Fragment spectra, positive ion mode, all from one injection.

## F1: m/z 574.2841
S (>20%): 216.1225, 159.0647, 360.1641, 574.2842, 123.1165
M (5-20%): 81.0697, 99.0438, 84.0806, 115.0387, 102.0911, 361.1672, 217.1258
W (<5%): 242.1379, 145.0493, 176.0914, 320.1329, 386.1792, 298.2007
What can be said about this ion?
Ion formula probably C27H44NO12+. Estimated probability 0.78. Retention 239 s.

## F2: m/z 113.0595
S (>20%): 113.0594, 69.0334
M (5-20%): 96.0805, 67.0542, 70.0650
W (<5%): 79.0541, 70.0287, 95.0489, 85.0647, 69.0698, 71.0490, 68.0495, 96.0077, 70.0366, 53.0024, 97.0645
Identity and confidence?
Losses from the precursor: CH2O2 to 67.0542. [M+H-H2O]+ of C6H10O3; best candidate, uncertain: (Hydroxyethyl)methacrylate, C=C(C)C(=O)OCCO. Estimated probability 0.66. Retention 239 s.
Chance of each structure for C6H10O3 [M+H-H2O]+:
- (Hydroxyethyl)methacrylate, C=C(C)C(=O)OCCO 0.66
- something else 0.34

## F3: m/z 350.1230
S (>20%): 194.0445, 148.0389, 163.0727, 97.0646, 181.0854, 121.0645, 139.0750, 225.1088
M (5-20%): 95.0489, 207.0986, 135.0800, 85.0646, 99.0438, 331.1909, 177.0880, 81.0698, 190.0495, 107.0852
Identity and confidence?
Likely formula C17H19NO7 ([M+H]+, ion C17H20NO7+). A better scan would help confirm this. Estimated probability 0.78. Retention 240 s.

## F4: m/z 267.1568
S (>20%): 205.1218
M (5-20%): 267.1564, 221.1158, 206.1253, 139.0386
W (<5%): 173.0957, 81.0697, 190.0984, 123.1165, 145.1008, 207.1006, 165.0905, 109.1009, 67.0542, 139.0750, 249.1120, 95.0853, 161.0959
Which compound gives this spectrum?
Losses from the precursor: C2H6O to 221.1158. By mass alone: 139.0386 C7H7O3+. Retention 241 s.

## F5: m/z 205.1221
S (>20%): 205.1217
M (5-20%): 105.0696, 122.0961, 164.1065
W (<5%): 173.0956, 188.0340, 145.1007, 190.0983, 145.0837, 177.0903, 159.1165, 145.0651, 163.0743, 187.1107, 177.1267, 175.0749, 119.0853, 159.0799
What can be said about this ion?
Losses from the precursor: C2H4 to 177.0903, CH4O to 173.0956, CH2O2 to 159.1165, C2H4O2 to 145.1007. Ion formula probably C13H17O2+. Estimated probability 0.87. Retention 242 s.

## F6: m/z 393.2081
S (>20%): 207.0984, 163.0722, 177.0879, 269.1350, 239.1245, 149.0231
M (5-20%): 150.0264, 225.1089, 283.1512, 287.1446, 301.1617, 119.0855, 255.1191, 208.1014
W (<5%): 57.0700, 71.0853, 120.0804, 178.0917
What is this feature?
[M+H]+ of C14H28N6O7; a weak lead is COCOCN(CO)c1nc(N(CO)COC)nc(N(COC)COC)n1 or something close to it. Estimated probability 0.51. Retention 242 s.
Chance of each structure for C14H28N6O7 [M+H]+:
- COCOCN(CO)c1nc(N(CO)COC)nc(N(COC)COC)n1 0.33
- something else 0.67

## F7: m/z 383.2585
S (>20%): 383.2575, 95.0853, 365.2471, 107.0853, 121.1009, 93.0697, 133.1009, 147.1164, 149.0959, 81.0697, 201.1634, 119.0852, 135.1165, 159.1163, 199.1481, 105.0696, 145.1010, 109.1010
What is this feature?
Losses from the precursor: H2O to 365.2471. By mass alone: 149.0959 C10H13O+, 147.1164 C11H15+, 133.1009 C10H13+, 121.1009 C9H13+, 107.0853 C8H11+, 95.0853 C7H11+, 93.0697 C7H9+, 81.0697 C6H9+. Retention 244 s.

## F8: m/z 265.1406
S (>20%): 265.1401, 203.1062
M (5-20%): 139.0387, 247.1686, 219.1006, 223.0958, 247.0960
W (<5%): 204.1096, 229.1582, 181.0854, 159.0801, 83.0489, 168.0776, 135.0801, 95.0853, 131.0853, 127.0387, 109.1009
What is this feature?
The ion is C13H22NaO4+. This ion alone may not settle the call. Retention 245 s.

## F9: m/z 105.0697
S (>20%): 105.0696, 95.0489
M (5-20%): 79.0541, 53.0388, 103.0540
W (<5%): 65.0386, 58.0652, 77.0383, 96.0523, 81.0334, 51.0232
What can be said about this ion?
The ion is C8H9+. Retention 245 s.

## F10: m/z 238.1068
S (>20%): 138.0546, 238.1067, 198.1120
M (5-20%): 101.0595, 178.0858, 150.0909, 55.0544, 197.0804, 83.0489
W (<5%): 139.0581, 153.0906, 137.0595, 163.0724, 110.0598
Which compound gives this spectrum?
Losses from the precursor: C2H4O2 to 178.0858. Likely formula C12H16NO4 ([M]+, ion C12H16NO4+). Estimated probability 0.79. Retention 245 s.
Chance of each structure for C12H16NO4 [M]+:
- COC(=O)c1ccc[n+](CCCCC(=O)O)c1 (in silico) 0.12
- something else 0.88

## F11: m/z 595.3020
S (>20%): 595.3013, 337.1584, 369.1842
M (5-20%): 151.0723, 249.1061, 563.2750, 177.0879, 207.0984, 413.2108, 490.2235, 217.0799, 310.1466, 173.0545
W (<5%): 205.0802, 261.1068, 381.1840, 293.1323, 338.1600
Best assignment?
Losses from the precursor: CH4O to 563.2750. Ion formula probably C36H44NaO6+. This ion alone may not settle the call. Estimated probability 0.69. Retention 246 s.

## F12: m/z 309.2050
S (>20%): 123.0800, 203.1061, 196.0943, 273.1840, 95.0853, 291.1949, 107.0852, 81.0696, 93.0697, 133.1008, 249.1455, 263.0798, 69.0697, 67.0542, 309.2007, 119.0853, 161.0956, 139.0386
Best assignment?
Losses from the precursor: H2O to 291.1949, 2 H2O to 273.1840. By mass alone: 133.1008 C10H13+, 123.0800 C8H11O+, 107.0852 C8H11+, 95.0853 C7H11+, 93.0697 C7H9+, 81.0696 C6H9+, 69.0697 C5H9+, 67.0542 C5H7+. Retention 246 s.

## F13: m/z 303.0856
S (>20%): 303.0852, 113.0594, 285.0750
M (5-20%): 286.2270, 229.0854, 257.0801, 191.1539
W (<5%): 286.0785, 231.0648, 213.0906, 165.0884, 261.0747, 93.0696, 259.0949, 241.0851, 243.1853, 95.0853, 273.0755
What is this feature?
Losses from the precursor: H2O to 285.0750, CH2O2 to 257.0801, C2H2O3 to 229.0854. Likely formula C16H14O6 ([M+H]+, ion C16H15O6+). Estimated probability 0.87. Retention 247 s.

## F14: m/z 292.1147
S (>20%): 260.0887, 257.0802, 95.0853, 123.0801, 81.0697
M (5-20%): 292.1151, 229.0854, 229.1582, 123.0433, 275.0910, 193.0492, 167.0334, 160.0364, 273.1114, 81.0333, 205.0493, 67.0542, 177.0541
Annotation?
Losses from the precursor: CH4O to 260.0887. Likely formula C13H19NO5 ([M+Na]+, ion C13H19NNaO5+). Estimated probability 0.76. Retention 247 s.

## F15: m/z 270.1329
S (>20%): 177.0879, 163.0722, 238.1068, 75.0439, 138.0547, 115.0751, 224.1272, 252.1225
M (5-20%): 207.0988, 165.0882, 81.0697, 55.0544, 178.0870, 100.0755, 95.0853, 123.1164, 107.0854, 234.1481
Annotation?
Losses from the precursor: H2O to 252.1225, CH4O to 238.1068, CH2O2 to 224.1272. Likely formula C13H19NO5 ([M+H]+, ion C13H20NO5+). Estimated probability 0.85. Retention 249 s.

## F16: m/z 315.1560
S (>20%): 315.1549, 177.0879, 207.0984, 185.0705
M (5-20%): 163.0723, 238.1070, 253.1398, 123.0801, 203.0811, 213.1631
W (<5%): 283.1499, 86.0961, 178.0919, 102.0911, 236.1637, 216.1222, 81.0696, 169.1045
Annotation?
Ion formula probably C17H24NaO4+. This ion alone may not settle the call. Estimated probability 0.79. Retention 249 s.

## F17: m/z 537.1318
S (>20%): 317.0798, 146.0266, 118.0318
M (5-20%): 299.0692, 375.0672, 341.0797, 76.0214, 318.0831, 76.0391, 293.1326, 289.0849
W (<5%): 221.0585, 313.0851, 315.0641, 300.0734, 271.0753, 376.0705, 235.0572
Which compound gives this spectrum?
Ion formula probably C27H25N2O8S+. Estimated probability 0.51. Retention 250 s.

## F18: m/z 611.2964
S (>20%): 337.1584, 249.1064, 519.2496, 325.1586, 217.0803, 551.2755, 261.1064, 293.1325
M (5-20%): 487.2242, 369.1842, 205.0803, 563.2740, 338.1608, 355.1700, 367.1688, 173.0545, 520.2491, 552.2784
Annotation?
Losses from the precursor: C2H4O2 to 551.2755. Retention 250 s.

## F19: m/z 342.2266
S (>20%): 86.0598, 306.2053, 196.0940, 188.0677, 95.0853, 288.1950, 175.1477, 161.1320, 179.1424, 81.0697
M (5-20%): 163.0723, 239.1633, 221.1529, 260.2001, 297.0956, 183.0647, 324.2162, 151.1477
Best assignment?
Losses from the precursor: H2O to 324.2162, 2 H2O to 306.2053, 3 H2O to 288.1950. Likely formula C18H31NO5 ([M+H]+, ion C18H32NO5+). Estimated probability 0.81. Retention 251 s.

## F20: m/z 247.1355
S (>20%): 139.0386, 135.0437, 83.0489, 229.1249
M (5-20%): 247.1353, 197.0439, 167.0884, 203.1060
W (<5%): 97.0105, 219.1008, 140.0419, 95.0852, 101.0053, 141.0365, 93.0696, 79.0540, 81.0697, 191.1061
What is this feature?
Losses from the precursor: H2O to 229.1249. Ion formula probably C12H23O3S+. A better scan would help confirm this. Retention 251 s.

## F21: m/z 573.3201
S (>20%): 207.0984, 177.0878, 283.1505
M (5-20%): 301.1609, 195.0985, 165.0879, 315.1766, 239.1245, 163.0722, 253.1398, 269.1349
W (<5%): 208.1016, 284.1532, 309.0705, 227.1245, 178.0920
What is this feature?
Ion formula probably C36H45O6+. This ion alone may not settle the call. Much of the strong signal is not assigned to this ion. Retention 252 s.

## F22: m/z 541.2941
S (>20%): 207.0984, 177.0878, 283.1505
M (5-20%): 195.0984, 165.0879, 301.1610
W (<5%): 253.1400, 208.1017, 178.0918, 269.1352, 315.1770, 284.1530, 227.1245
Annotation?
Ion formula probably C26H46NaO10+. A better scan would help confirm this. Estimated probability 0.56. Retention 253 s.

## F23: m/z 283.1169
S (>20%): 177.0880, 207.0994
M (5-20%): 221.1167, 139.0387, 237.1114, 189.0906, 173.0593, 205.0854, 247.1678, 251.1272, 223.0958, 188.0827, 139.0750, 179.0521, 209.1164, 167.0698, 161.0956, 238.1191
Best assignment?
Losses from the precursor: CH2O2 to 237.1114. Likely formula C14H18O6 ([M+H]+, ion C14H19O6+). Much of the strong signal is not assigned to this ion. Retention 253 s.

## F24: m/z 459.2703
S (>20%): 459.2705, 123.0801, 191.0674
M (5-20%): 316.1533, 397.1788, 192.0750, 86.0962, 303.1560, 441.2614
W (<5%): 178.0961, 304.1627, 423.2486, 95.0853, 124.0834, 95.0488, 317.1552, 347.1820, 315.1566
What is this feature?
By mass alone: 123.0801 C8H11O+, 95.0853 C7H11+, 86.0962 C5H12N+. Often a marker: 86.0962 (leucine or isoleucine immonium); isomers are possible. Retention 254 s.

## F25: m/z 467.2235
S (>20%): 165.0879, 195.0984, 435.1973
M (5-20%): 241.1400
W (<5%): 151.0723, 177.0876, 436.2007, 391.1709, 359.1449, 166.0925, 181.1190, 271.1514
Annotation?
Losses from the precursor: CH4O to 435.1973. Ion formula probably C22H36NaO9+. A better scan would help confirm this. Estimated probability 0.70. Retention 255 s.

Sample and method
Sample origin: Alternaria
MS platform: Q Exactive
Study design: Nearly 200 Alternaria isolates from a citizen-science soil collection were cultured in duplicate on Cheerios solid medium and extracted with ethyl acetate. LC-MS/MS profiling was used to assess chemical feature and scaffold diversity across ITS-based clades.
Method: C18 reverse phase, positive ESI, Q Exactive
Material: fungal culture extract
Extract: ethyl acetate
Time: 3 weeks
Project: Chemical and Genetic Fungal Diversity
